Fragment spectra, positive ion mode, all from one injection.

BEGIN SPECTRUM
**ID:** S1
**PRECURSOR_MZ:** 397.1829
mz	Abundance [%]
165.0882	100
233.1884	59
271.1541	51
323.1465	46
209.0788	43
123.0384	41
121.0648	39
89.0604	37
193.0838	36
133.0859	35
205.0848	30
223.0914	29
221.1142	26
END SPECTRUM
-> Tentative composition C18H30NaO8+. RT = 630 s

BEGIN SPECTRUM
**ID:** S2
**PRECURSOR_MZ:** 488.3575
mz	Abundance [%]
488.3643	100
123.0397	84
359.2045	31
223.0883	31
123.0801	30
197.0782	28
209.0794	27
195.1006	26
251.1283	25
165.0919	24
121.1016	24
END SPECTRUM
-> Ion formula C26H50NO7+; adduct and structure open. A better scan would help confirm this. RT = 644 s

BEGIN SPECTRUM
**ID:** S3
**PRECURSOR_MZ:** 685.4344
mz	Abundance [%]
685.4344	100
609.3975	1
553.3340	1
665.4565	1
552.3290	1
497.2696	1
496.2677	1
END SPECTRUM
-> Tentative composition C42H63NaO4P+. Another ion of the same compound would help confirm this. RT = 654 s

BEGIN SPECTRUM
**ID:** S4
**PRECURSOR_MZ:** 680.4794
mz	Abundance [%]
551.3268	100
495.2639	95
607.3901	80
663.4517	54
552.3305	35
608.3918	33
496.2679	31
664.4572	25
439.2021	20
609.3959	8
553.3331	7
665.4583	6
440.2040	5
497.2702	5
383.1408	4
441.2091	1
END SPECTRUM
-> Losses from the precursor: NH3 to 663.4517. Likely Tris(2,4-di-tert-butylphenyl)phosphate, CC(C)(C)c1ccc(OP(=O)(Oc2ccc(C(C)(C)C)cc2C(C)(C)C)Oc2ccc(C(C)(C)C)cc2C(C)(C)C)c(C(C)(C)C)c1 (C42H63O4P, [M+NH4]+). RT = 655 s.
Chance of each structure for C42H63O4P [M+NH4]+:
- Tris(2,4-di-tert-butylphenyl)phosphate, CC(C)(C)c1ccc(OP(=O)(Oc2ccc(C(C)(C)C)cc2C(C)(C)C)Oc2ccc(C(C)(C)C)cc2C(C)(C)C)c(C(C)(C)C)c1 (0.80)
- other (0.20)

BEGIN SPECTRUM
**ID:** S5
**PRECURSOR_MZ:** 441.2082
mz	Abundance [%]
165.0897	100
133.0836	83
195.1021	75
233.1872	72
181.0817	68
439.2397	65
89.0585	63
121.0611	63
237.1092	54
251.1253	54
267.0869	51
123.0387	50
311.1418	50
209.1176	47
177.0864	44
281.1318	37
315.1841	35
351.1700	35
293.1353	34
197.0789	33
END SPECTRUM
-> Tentative composition C20H34NaO9+. A better scan would help confirm this. RT = 674 s

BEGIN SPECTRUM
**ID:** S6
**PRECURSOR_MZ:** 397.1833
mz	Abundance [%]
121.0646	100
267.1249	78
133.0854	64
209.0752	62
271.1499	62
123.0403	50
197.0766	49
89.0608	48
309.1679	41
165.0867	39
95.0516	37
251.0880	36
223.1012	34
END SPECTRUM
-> Tentative composition C18H30NaO8+. A better scan would help confirm this. RT = 677 s

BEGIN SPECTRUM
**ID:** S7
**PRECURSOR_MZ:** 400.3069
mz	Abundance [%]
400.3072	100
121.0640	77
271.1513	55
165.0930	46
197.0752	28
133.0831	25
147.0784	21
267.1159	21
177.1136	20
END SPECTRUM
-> Ion formula C22H42NO5+; adduct and structure open. A better scan would help confirm this. RT = 691 s

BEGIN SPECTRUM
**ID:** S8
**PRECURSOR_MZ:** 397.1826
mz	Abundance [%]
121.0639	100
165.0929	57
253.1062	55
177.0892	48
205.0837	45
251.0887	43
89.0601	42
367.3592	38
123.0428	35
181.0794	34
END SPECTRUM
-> Likely formula C18H30O8 ([M+Na]+, ion C18H30NaO8+). A better scan would help confirm this. RT = 716 s

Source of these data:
Organism: Homo sapiens
Acquired on: maXis
Material: urine
Treatment: storage in fridge for 24 hours
Project: Urine Storage Study 5.16.22
